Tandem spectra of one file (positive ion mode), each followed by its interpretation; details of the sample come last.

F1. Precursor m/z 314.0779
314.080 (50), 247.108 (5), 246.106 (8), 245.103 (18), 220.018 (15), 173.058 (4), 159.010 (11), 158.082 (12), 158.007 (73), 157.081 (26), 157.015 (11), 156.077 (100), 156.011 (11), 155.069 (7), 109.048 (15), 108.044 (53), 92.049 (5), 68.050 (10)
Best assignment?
Fragments with one fitting formula: 156.077 C6H10N3O2+, 108.044 C6H6NO+, 92.049 C6H6N+, 68.050 C4H6N+. No confident formula. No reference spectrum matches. Elutes at 217 s.

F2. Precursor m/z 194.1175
194.117 (100, C11H16NO2+ precursor), 136.047 (2), 135.044 (65, C8H7O2+), 107.049 (3, C7H7O+), 58.066 (20, C3H8N+)
Annotation?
[M]+ of C11H16NO2; best candidate, uncertain: (4-carboxyphenyl)methyl-trimethylazanium, C[N+](C)(C)Cc1ccc(C(=O)O)cc1. Elutes at 221 s.
Candidates for C11H16NO2 [M]+, with the chance of each: (4-carboxyphenyl)methyl-trimethylazanium, C[N+](C)(C)Cc1ccc(C(=O)O)cc1: 0.58 | (3-carboxyphenyl)methyl-trimethylazanium, C[N+](C)(C)Cc1cccc(C(=O)O)c1: 0.06 | something else: 0.36

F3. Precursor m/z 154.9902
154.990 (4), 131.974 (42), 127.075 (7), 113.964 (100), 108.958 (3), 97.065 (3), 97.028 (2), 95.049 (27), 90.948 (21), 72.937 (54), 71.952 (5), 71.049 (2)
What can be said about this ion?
Likely inorganic or metal-containing ion. Elutes at 229 s.

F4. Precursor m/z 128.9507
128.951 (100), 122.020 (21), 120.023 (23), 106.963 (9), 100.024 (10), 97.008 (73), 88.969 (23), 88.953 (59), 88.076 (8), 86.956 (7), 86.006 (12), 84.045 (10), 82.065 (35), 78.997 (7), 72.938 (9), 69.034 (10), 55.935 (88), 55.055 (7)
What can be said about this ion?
Likely inorganic or metal-containing ion. Elutes at 234 s.

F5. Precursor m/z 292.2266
292.227 (100, C18H30NO2+ precursor), 274.216 (24, C18H28NO+), 136.839 (2), 82.022 (2), 79.941 (2), 69.907 (2)
Annotation?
Likely formula C18H29NO2 ([M+H]+, ion C18H30NO2+). Elutes at 238 s.
Candidates, with the chance of each: CC12CCC3C(CCC4C(=O)NCCC43C)C1CCC2O as [M+H]+: 0.08 | CC12CCC3C(CCC4NC(=O)CCC43C)C1CCC2O as [M+H]+: 0.05 | CC12CCC3C(CCC45CC34CCC5=O)C1CCC2O as [M+NH4]+: 0.04 | something else: 0.83

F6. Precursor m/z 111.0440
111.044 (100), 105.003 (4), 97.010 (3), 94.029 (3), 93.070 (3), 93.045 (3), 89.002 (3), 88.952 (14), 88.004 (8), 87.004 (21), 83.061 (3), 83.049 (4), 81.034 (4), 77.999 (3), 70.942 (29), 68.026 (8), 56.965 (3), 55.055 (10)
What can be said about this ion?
Likely formula C6H6O2 ([M+H]+, ion C6H7O2+). Elutes at 240 s.

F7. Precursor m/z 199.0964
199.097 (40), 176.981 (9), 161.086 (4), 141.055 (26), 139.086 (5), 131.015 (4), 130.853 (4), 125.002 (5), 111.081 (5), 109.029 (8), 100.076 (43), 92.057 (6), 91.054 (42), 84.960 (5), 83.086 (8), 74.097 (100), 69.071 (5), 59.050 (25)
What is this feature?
Likely formula C10H14O4 ([M+H]+, ion C10H15O4+). Elutes at 241 s.

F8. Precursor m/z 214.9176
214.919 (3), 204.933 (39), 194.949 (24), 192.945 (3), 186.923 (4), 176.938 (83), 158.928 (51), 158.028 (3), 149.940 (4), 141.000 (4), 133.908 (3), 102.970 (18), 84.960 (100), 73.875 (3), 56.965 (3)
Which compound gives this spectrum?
Likely inorganic or metal-containing ion. Elutes at 244 s.

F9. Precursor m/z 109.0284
109.028 (74, C6H5O2+ precursor), 105.003 (8), 100.025 (7), 96.009 (4), 87.004 (54), 86.007 (10), 82.065 (2), 82.037 (2), 81.070 (17), 81.034 (100, C5H5O+), 80.050 (4), 79.054 (10), 77.999 (3), 68.982 (3), 67.055 (23), 55.018 (11, C3H3O+), 53.039 (31, C4H5+)
Annotation?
[M+H-H2O]+ of C6H6O3; best candidate, uncertain: 5-Hydroxymethyl-2-furancarboxaldehyde, O=Cc1ccc(CO)o1. Elutes at 246 s.
Candidates, with the chance of each: 5-Hydroxymethyl-2-furancarboxaldehyde, O=Cc1ccc(CO)o1 as [M+H-H2O]+: 0.54 | 1,4-benzoquinone, O=C1C=CC(=O)C=C1 as [M+H]+: 0.04 | something else: 0.42

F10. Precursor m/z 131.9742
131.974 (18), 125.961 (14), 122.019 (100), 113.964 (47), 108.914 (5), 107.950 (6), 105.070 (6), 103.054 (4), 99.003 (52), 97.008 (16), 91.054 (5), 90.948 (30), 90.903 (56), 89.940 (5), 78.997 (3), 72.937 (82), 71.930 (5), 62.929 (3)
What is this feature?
Likely inorganic or metal-containing ion. Elutes at 246 s.

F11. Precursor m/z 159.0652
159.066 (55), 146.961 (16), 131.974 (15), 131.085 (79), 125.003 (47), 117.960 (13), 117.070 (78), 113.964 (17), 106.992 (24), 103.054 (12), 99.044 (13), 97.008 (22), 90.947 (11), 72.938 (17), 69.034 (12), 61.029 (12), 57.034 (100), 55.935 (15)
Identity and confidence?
Tentative composition C7H11O4+. A better scan would help confirm this. Elutes at 249 s.

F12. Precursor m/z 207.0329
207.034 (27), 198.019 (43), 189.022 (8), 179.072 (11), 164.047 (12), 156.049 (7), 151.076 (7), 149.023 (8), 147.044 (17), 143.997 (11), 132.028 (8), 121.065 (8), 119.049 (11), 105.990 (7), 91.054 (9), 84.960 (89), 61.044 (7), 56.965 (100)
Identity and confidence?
Likely calcium adduct ion: CaC9H11O3+. Elutes at 250 s.

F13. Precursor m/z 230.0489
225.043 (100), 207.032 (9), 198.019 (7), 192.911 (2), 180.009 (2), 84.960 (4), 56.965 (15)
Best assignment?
Likely siloxane background ion. Elutes at 250 s.

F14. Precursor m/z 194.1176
194.118 (100, C11H16NO2+ precursor), 135.044 (58, C8H7O2+), 107.049 (3, C7H7O+), 58.066 (18, C3H8N+)
What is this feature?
[M]+ of C11H16NO2; best candidate, uncertain: (4-carboxyphenyl)methyl-trimethylazanium, C[N+](C)(C)Cc1ccc(C(=O)O)cc1. Elutes at 251 s.
Candidates for C11H16NO2 [M]+, with the chance of each: (4-carboxyphenyl)methyl-trimethylazanium, C[N+](C)(C)Cc1ccc(C(=O)O)cc1: 0.58 | (3-carboxyphenyl)methyl-trimethylazanium, C[N+](C)(C)Cc1cccc(C(=O)O)c1: 0.06 | something else: 0.36

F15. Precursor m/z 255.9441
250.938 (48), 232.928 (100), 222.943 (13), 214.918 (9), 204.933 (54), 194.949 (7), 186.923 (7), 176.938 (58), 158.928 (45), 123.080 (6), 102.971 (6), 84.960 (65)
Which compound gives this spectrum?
Likely inorganic or metal-containing ion. Elutes at 252 s.

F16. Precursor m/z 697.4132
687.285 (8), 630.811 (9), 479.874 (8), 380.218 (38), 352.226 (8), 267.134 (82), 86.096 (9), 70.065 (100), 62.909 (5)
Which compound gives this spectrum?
Fragments with one fitting formula: 86.096 C5H12N+, 70.065 C4H8N+. Possible markers: 70.065 (proline immonium). No confident formula. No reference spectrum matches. Elutes at 257 s.

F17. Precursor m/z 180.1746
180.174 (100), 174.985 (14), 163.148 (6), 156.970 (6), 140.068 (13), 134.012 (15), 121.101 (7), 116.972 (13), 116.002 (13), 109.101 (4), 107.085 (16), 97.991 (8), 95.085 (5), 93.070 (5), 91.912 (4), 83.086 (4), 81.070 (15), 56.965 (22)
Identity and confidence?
The ion is C12H22N+. May be an in-source fragment. Elutes at 260 s.

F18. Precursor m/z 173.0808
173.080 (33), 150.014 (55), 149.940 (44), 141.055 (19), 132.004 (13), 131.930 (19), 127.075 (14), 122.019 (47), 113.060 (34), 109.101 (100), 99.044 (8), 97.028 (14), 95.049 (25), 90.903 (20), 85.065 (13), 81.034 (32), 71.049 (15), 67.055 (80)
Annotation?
Likely formula C8H12O4 ([M+H]+, ion C8H13O4+). Elutes at 263 s.

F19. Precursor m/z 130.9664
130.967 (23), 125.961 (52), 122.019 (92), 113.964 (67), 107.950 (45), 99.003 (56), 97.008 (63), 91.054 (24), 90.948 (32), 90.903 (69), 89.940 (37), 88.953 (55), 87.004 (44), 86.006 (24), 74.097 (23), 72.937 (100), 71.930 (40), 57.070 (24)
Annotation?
Likely iron adduct ion: FeC2H5NO2+. Elutes at 264 s.

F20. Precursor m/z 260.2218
260.222 (100, C14H30NO3+ precursor), 185.101 (3), 116.071 (58, C5H10NO2+), 102.055 (25, C4H8NO2+), 69.012 (2), 59.050 (3, C3H7O+), 57.070 (2), 56.088 (2)
Best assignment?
Likely formula C14H29NO3 ([M+H]+, ion C14H30NO3+). Elutes at 267 s.

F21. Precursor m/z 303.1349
247.073 (13, C10H16O5P+), 206.842 (6), 205.159 (7, C14H21O+), 191.011 (14, C6H8O5P+), 149.096 (31, C10H13O+), 134.947 (6), 86.016 (5), 66.982 (5), 57.070 (100, C4H9+), 55.901 (5)
Which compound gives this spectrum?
Tentative composition C14H24O5P+. Elutes at 268 s.
Candidates for C14H23O5P [M+H]+, with the chance of each: (3,5-ditert-butyl-4-hydroxyphenyl) dihydrogen phosphate, CC(C)(C)c1cc(OP(=O)(O)O)cc(C(C)(C)C)c1O: 0.19 | CC(C)(C)c1cc(OP(=O)(O)O)c(C(C)(C)C)cc1O (in silico): 0.04 | something else: 0.77

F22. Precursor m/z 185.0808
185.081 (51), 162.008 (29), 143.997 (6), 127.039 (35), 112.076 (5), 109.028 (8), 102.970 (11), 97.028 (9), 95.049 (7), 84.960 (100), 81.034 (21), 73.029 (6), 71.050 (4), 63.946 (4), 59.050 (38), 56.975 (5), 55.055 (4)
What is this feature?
The ion is C9H13O4+. Elutes at 269 s.

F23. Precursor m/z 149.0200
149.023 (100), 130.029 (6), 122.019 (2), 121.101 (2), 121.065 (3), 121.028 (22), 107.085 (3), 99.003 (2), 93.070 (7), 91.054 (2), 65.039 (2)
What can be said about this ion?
Fragments with one fitting formula: 65.039 C5H5+. No confident formula. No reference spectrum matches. Elutes at 270 s.

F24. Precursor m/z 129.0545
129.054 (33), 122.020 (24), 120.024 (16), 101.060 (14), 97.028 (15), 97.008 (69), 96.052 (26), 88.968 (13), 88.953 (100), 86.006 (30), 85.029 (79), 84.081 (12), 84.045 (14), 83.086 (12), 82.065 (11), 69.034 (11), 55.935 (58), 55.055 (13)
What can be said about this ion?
Neutral losses: CO to 101.060, CH4O to 97.028, C2H4O2 to 69.034, C2H2O3 to 55.055. Fragments with one fitting formula: 101.060 C5H9O2+, 97.028 C5H5O2+, 85.029 C4H5O2+, 84.045 C4H6NO+, 69.034 C4H5O+, 55.055 C4H7+. No confident formula. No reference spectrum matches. Elutes at 279 s.

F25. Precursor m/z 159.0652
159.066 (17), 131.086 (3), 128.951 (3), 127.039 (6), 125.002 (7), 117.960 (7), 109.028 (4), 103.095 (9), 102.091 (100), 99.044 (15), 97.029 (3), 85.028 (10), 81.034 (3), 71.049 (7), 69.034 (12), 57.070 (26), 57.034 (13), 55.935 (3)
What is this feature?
The ion is C7H11O4+. A better scan would help confirm this. Elutes at 280 s.

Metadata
Sample origin: Homo sapiens
Mass spectrometer: Q Exactive
Preparation in this study: Saliva dried, resuspended in 80% methanol-20% water, diluted 5x, injected in 50% MeOH; C18 reverse-phase UHPLC, Thermo Q Exactive, positive ESI, data-dependent MS/MS.
Sample: time: 12:00 h; extract: 80% methanol; material: saliva
Project: SEED - Saliva Dataset
